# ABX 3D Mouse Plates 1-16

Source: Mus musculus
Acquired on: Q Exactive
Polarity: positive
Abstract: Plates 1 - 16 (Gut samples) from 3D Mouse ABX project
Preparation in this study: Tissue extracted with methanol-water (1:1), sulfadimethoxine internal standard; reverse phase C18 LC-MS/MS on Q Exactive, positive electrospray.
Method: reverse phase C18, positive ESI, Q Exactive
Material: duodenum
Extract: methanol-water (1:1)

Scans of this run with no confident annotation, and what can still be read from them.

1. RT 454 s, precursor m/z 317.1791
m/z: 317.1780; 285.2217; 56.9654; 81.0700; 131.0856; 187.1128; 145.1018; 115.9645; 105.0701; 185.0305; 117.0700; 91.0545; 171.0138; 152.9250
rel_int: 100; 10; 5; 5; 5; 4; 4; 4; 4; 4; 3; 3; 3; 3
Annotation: Fragments with one fitting formula: 145.1018 C11H13+, 131.0856 C10H11+, 117.0700 C9H9+, 105.0701 C8H9+, 91.0545 C7H7+, 81.0700 C6H9+.

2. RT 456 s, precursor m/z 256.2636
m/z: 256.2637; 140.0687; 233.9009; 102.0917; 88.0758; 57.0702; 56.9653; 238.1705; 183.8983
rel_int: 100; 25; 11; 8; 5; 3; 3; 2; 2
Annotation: C16H34NO+; most likely C16H33NO as [M+H]+. No structure assigned.

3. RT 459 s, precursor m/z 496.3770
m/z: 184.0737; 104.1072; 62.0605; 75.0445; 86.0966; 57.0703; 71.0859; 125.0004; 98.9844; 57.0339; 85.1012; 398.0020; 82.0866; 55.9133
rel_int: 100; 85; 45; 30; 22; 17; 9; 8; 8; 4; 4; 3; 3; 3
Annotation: A weak lead: LPC O-17:0, C25H54NO6P, [M+H]+. Estimated probability 0.59.
Fragment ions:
  184.0737 = C5H15NO4P+
  125.0004 = C2H6O4P+
  104.1072 = C5H14NO+
  98.9844 = H4O4P+
  86.0966 = C5H12N+
  85.1012 = C6H13+
  75.0445 = C3H7O2+
  71.0859 = C5H11+
  62.0605 = C2H8NO+
  57.0703 = C4H9+
  57.0339 = C3H5O+

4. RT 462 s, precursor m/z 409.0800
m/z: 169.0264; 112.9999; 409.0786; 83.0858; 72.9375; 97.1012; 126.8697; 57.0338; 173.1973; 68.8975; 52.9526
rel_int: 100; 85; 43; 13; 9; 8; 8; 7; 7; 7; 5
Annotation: Fragments with one fitting formula: 97.1012 C7H13+, 83.0858 C6H11+, 57.0338 C3H5O+. Ranked ion formulas (unconfirmed): C17H18N2O8P+ (68% of fragment height); C18H18ClN2O7+ (68% of fragment height).

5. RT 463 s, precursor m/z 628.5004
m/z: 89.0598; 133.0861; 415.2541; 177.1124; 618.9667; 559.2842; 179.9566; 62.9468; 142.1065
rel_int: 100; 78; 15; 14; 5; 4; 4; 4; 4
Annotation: Tentatively CCCCCCCCCCCCCCOCCOCCOCCOCCOCCOCCOCCOCCOCCO or a related isomer (C32H66O10, [M+NH4]+). Likely class: Organooxygen compounds. Estimated probability 0.66.
Possible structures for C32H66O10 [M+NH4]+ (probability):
  0.66 CCCCCCCCCCCCCCOCCOCCOCCOCCOCCOCCOCCOCCOCCO
  0.34 something else
Fragment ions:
  415.2541 = C18H39O10+
  177.1124 = C8H17O4+
  133.0861 = C6H13O3+
  89.0598 = C4H9O2+

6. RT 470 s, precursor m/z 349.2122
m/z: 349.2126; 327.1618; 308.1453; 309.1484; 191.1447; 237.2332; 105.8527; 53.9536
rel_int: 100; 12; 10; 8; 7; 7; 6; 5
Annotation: Ion formula probably C19H29N2O4+. This scan alone may not settle the call.

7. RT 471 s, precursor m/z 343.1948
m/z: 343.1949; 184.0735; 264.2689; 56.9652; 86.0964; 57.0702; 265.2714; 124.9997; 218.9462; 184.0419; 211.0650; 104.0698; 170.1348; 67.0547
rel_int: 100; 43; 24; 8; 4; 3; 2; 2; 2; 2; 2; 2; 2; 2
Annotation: Fragments with one fitting formula: 86.0964 C5H12N+, 57.0702 C4H9+.

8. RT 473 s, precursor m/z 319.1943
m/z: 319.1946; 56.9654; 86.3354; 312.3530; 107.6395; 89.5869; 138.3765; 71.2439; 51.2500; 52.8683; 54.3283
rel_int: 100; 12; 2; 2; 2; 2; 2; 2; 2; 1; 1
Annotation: Likely calcium adduct ion: CaC18H31O2+. This scan alone may not settle the call. Estimated probability 0.74.

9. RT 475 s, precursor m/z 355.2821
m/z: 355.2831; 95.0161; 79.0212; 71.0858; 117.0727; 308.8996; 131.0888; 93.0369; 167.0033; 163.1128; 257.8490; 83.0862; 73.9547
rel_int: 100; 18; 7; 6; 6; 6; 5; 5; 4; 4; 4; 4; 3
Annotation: Fragments with one fitting formula: 83.0862 C6H11+, 71.0858 C5H11+.

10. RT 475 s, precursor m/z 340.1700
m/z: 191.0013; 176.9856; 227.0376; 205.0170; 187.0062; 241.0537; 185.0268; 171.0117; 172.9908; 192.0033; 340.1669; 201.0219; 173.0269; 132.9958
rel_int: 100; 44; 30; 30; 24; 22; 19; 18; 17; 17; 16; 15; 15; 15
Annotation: Not annotated.

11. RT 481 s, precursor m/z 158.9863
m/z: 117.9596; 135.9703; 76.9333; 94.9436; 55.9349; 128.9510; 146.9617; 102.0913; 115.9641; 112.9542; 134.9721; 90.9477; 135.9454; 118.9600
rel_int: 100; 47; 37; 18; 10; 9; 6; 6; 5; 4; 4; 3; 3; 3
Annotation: Likely inorganic or metal-containing ion. Estimated probability 0.80.

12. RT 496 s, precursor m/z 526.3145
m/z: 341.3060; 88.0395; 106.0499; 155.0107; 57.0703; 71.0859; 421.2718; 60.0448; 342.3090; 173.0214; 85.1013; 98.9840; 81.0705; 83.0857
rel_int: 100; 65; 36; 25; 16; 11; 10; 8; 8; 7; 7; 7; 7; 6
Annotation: A weak lead: LPS 18:0, C24H48NO9P, [M+H]+. Estimated probability 0.68.
Fragment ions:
  421.2718 = C21H42O6P+
  341.3060 = C21H41O3+
  173.0214 = C3H10O6P+
  155.0107 = C3H8O5P+
  106.0499 = C3H8NO3+
  98.9840 = H4O4P+
  88.0395 = C3H6NO2+
  85.1013 = C6H13+
  83.0857 = C6H11+
  81.0705 = C6H9+
  71.0859 = C5H11+
  60.0448 = C2H6NO+
  57.0703 = C4H9+

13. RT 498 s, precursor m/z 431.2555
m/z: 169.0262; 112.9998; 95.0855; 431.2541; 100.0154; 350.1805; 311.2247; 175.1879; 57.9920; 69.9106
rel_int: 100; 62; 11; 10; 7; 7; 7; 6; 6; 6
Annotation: Ion formula probably C20H41NaO6P+. This scan alone may not settle the call. Estimated probability 0.65.
Fragment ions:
  431.2541 = precursor
  95.0855 = C7H11+

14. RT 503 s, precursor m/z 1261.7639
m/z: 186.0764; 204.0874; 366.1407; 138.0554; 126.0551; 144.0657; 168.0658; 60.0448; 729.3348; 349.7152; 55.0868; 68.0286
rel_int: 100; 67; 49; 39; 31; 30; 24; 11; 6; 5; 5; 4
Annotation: Fragments with one fitting formula: 168.0658 C8H10NO3+, 144.0657 C6H10NO3+, 138.0554 C7H8NO2+, 126.0551 C6H8NO2+, 60.0448 C2H6NO+.

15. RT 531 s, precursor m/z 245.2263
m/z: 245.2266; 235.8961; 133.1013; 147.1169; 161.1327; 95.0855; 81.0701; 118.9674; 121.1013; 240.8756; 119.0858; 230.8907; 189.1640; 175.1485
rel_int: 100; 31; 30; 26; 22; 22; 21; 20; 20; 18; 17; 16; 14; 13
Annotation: Composition C18H29+; not identified further. Estimated probability 0.96.
Possible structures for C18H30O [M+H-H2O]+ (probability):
  0.14 octadeca-7,9,12,15-tetraen-6-ol, CCC=CCC=CCC=CC=CC(O)CCCCC
  0.09 octadeca-4,6,9,12-tetraen-3-ol, CCCCCC=CCC=CCC=CC=CC(O)CC
  0.77 something else
Fragment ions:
  245.2266 = precursor
  189.1640 = C14H21+ loss of C4H8
  175.1485 = C13H19+ loss of C5H10
  161.1327 = C12H17+ loss of C6H12
  147.1169 = C11H15+ loss of C7H14
  133.1013 = C10H13+
  121.1013 = C9H13+
  119.0858 = C9H11+
  95.0855 = C7H11+
  81.0701 = C6H9+

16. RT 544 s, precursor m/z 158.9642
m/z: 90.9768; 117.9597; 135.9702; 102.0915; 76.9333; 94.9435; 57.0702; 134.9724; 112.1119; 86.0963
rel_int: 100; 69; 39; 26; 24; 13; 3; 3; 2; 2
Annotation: Likely inorganic or metal-containing ion. Estimated probability 0.80.

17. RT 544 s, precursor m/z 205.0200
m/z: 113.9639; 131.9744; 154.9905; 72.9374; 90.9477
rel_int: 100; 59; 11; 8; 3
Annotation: Likely inorganic or metal-containing ion. Estimated probability 0.80.

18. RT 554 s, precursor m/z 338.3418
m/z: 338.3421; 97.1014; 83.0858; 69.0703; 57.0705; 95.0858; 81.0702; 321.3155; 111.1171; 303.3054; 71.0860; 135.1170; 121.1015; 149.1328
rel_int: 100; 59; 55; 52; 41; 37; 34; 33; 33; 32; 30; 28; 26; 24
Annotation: C22H44NO+; most likely C22H43NO as [M+H]+. No structure assigned. Estimated probability 0.95.
Fragment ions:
  338.3421 = precursor
  321.3155 = C22H41O+ loss of NH3
  303.3054 = C22H39+ loss of H2O + NH3
  149.1328 = C11H17+
  135.1170 = C10H15+
  121.1015 = C9H13+
  111.1171 = C8H15+
  97.1014 = C7H13+
  95.0858 = C7H11+
  83.0858 = C6H11+
  81.0702 = C6H9+
  71.0860 = C5H11+
  69.0703 = C5H9+
  57.0705 = C4H9+

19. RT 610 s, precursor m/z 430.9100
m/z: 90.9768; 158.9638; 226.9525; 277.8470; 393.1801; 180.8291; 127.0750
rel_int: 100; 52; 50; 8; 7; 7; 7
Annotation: Likely inorganic or metal-containing ion. Estimated probability 0.80.

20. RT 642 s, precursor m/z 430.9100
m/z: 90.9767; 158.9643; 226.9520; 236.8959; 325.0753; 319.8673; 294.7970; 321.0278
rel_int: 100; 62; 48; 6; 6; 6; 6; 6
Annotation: Likely inorganic or metal-containing ion. Estimated probability 0.80.

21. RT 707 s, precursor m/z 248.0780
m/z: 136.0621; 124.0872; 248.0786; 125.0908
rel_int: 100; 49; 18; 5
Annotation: Ion formula probably C10H10N5O3+. This scan alone may not settle the call. Estimated probability 0.70.
Fragment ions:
  248.0786 = precursor
  136.0621 = C5H6N5+

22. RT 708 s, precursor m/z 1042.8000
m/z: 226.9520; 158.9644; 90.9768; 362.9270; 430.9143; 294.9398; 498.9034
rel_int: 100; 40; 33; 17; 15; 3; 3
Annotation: Likely salt cluster ion: C15H11O26F6Na14+. Estimated probability 0.90.

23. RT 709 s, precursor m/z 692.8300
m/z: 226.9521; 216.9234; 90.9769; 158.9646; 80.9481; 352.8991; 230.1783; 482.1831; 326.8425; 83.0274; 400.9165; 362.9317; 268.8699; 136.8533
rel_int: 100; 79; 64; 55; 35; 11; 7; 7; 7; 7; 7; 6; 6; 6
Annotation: Likely inorganic or metal-containing ion. Estimated probability 0.80.

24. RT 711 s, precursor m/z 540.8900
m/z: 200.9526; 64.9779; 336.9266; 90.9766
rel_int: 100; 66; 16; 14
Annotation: Likely inorganic or metal-containing ion. Estimated probability 0.80.

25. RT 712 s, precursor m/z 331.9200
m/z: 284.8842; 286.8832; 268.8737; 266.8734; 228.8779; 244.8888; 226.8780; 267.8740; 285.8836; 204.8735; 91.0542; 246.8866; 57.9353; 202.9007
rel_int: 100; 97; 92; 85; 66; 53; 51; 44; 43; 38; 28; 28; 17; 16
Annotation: Likely inorganic or metal-containing ion. Estimated probability 0.80.

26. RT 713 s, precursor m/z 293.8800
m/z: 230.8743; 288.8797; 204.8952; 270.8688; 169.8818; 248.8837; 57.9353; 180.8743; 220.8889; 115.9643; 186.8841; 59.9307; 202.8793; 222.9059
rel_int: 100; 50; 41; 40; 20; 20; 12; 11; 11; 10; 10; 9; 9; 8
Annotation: Likely inorganic or metal-containing ion. Estimated probability 0.80.

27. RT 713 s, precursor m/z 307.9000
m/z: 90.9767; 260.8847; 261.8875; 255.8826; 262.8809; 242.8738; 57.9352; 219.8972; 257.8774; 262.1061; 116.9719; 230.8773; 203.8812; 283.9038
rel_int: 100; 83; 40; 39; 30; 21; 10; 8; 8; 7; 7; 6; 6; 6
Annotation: Likely inorganic or metal-containing ion. Estimated probability 0.80.

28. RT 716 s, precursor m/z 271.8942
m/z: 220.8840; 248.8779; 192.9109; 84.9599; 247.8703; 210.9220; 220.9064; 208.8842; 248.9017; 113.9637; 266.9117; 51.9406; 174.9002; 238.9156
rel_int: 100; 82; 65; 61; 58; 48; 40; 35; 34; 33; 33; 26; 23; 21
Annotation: Likely inorganic or metal-containing ion. Estimated probability 0.80.

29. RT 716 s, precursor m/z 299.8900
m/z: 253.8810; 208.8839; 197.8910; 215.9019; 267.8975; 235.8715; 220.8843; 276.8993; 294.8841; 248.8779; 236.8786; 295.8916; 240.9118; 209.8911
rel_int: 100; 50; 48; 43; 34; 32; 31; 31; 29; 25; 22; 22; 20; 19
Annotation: Likely inorganic or metal-containing ion. Estimated probability 0.80.
